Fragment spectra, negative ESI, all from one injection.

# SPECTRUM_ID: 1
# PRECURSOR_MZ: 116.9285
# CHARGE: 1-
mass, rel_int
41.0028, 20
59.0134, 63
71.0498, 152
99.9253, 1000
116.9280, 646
Formula: undetermined. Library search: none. tR 5.2 min. Collision energy 35.

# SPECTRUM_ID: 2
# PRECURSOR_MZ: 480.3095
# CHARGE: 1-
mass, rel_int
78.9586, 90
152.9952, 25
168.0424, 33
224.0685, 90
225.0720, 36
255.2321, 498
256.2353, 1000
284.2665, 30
The ion is C23H47NO7P-. Some main peaks are unassigned, so the spectrum may be mixed. tR 5.2 min. Collision energy 35.

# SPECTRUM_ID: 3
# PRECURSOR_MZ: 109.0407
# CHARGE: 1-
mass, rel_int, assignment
40.0188, 104, C2H2N- (loss of C3H3NO)
50.0032, 144, C3N- (loss of C2H5NO)
52.0188, 45, C3H2N- (loss of C2H3NO)
68.0138, 596, C3H2NO- (loss of C2H3N)
79.0298, 48, C4H3N2- (loss of CH2O)
80.0375, 239, C4H4N2-•
81.0454, 1000, C4H5N2- (loss of CO)
81.9066, 35, 
97.0402, 181, 
107.0248, 91, 
109.0402, 800, C5H5N2O- precursor
Tentatively Imidazole-4-acetaldehyde, O=CCc1c[nH]cn1 (C5H6N2O, [M-H]-). tR 5.1 min. Collision energy 35.
Possible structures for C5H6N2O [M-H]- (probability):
Imidazole-4-acetaldehyde, O=CCc1c[nH]cn1 (56%)
2-methyl-1H-imidazole-5-carbaldehyde, Cc1ncc(C=O)[nH]1 (7%)
2-(1H-imidazol-2-yl)ethenol, OC=Cc1ncc[nH]1 (3%)
none of these (34%)

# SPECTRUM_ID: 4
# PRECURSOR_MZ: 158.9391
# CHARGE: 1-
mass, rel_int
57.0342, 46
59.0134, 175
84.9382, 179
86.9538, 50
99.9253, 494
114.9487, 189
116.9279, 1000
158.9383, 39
Reads as inorganic or metal-containing ion. tR 5.2 min. Collision energy 35.

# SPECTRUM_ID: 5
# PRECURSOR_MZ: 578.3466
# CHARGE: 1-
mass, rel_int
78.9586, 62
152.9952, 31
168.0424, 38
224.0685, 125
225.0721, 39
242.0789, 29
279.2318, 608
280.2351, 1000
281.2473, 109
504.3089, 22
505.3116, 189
Best ion formula, uncertain: C28H53NO9P-. tR 5.2 min. Collision energy 35.

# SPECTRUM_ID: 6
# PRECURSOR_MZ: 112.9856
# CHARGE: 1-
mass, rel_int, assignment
40.0188, 38, 
68.9953, 1000, CF3- (loss of CO2)
[M-H]- of C2HF3O2; a weak lead is Trifluoroacetic acid, O=C(O)C(F)(F)F or something close to it. tR 5.1 min. Collision energy 35.
Possible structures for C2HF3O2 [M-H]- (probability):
Trifluoroacetic acid, O=C(O)C(F)(F)F (49%)
none of these (51%)

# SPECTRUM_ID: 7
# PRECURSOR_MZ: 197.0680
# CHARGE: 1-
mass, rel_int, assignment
41.9981, 804, CNO-
59.0134, 1000, C2H3O2-
72.0451, 475, C3H6NO-
76.9696, 55, 
85.0403, 105, C3H5N2O-
98.0355, 215, C3H4N3O- (loss of C4H5NO2)
119.0164, 132, 
127.0507, 142, C5H7N2O2- (loss of C2H2N2O)
140.0458, 79, C5H6N3O2- (loss of C2H3NO)
154.0618, 31, 
197.0675, 23, C7H9N4O3- precursor
Tentatively 5-Acetylamino-6-amino-3-methyluracil, CC(=O)Nc1c(N)[nH]c(=O)n(C)c1=O (C7H10N4O3, [M-H]-). tR 5.2 min. Collision energy 35.
Possible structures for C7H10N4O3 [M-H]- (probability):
5-Acetylamino-6-amino-3-methyluracil, CC(=O)Nc1c(N)[nH]c(=O)n(C)c1=O (66%)
none of these (34%)

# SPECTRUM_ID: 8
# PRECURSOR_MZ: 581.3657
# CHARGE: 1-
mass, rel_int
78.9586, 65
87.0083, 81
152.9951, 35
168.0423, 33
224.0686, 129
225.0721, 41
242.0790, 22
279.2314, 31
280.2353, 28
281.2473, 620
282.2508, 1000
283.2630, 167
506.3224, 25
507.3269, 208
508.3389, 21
The ion is C28H55NO9P-. The selected precursor is its M+1 isotope peak. tR 5.1 min. Collision energy 35.

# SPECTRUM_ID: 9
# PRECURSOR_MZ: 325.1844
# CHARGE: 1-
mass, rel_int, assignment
59.0135, 165, C2H3O2-
59.0150, 50, 
61.9880, 43, 
79.9568, 45, 
84.0610, 45, 
112.9852, 44, 
113.0746, 33, 
119.9585, 35, 
134.9292, 37, 
170.0035, 43, 
183.0114, 1000, C8H7O3S-
184.0193, 195, C8H8O3S-•
197.0266, 106, C9H9O3S-
198.0349, 55, 
241.0049, 38, 
258.8368, 35, 
279.8313, 37, 
325.1834, 927, C18H29O3S- precursor
[M-H]- of C18H30O3S; a weak lead is 4-dodecan-6-ylbenzenesulfonic acid, CCCCCCC(CCCCC)c1ccc(S(=O)(=O)O)cc1 or something close to it. tR 5.2 min. Collision energy 35.
Possible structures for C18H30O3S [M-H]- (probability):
4-dodecan-3-ylbenzenesulfonic acid, CCCCCCCCCC(CC)c1ccc(S(=O)(=O)O)cc1 (30%)
4-dodecan-2-ylbenzenesulfonic acid, CCCCCCCCCCC(C)c1ccc(S(=O)(=O)O)cc1 (9%)
4-dodecan-6-ylbenzenesulfonic acid, CCCCCCC(CCCCC)c1ccc(S(=O)(=O)O)cc1 (3%)
4-(4,6,8-trimethylnonan-3-yl)benzenesulfonic acid, CCC(c1ccc(S(=O)(=O)O)cc1)C(C)CC(C)CC(C)C (3%)
none of these (55%)

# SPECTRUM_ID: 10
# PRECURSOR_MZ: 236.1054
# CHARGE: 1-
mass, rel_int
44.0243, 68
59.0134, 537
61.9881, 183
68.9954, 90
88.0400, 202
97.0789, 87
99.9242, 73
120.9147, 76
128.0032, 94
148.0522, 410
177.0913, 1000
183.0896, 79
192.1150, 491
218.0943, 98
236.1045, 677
Mass differences fit CO2 to 192.1150. By mass alone: 88.0400 C3H6NO2-, 59.0134 C2H3O2-. Candidate ion formulas, none certain: C9H19NO4P-, score 0.22. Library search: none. tR 5.2 min. Collision energy 35.

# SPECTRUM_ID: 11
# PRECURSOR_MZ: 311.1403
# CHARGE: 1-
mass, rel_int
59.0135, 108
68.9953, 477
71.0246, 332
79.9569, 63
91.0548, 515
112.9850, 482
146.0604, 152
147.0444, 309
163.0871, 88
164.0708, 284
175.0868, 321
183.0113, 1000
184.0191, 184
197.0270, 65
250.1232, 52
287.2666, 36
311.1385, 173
The ion is C18H19N2O3-. The spectrum may be mixed. tR 5.2 min. Collision energy 35.

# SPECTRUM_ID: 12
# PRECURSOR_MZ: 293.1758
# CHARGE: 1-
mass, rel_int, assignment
68.9953, 88, 
71.0134, 178, C3H3O2-
96.9598, 26, 
112.9851, 156, 
136.0887, 157, C9H12O-•
164.0836, 28, 
177.0913, 66, C11H13O2-
192.1148, 160, C12H16O2-•
193.1590, 282, C13H21O-
205.1225, 40, 
220.1459, 505, C14H20O2-•
221.1538, 1000, C14H21O2- (loss of C3H4O2)
236.1045, 451, C13H16O4-•
249.1851, 42, C16H25O2- (loss of CO2)
293.1751, 60, C17H25O4- precursor
[M-H]- of C17H26O4; probably CC(C)(C)C1=CC(O)(CCC(=O)O)C=C(C(C)(C)C)C1=O or a near isomer. Likely class: Prenol lipids. tR 5.1 min. Collision energy 35.
Possible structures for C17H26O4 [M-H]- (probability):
CC(C)(C)C1=CC(O)(CCC(=O)O)C=C(C(C)(C)C)C1=O (48%)
none of these (52%)

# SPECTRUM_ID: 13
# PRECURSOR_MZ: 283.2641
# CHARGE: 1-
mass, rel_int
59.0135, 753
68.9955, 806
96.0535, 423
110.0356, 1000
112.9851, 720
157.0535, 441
The ion is C18H35O2-. Possibly formed in the source. Some main peaks are unassigned, so the spectrum may be mixed. tR 5.1 min. Collision energy 35.

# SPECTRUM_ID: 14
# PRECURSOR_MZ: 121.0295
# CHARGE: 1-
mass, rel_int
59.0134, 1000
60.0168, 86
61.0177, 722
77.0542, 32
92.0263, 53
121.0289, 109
Ion C7H5O2-, likely [M-H]- of C7H6O2; structure open. tR 5.2 min. Collision energy 35.

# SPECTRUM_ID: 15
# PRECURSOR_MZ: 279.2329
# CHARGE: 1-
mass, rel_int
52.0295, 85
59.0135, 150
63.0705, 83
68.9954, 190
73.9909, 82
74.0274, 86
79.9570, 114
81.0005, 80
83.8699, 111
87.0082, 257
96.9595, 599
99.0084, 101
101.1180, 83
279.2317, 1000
The ion is C18H31O2-. This scan alone may not settle the call. Some main peaks are unassigned, so the spectrum may be mixed. tR 5.2 min. Collision energy 35.

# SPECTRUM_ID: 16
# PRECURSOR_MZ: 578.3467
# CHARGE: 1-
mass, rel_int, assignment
78.9586, 37, 
168.0424, 24, 
224.0684, 93, C7H15NO5P-
242.0790, 24, 
279.2317, 1000, C18H31O2-
504.3081, 136, C25H47NO7P- (loss of C3H6O2)
Best ion formula, uncertain: C28H53NO9P-. tR 5.1 min. Collision energy 35.

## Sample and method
Organism or sample type: Homo sapiens
Acquired on: Thermo Orbitrap Fusion Lumos Tribrid
Preparation in this study: Bone marrow serum, untargeted LC-MS on Orbitrap Fusion Lumos, HILIC and reversed-phase columns, positive and negative ionisation.
Sample metadata: material: bone marrow serum; treatment: CD19 CAR T cell therapy; time: day 28 after CAR T infusion; clinical group: leukemia, long-term responder to CD19 CAR T therapy; method: HILIC negative
Data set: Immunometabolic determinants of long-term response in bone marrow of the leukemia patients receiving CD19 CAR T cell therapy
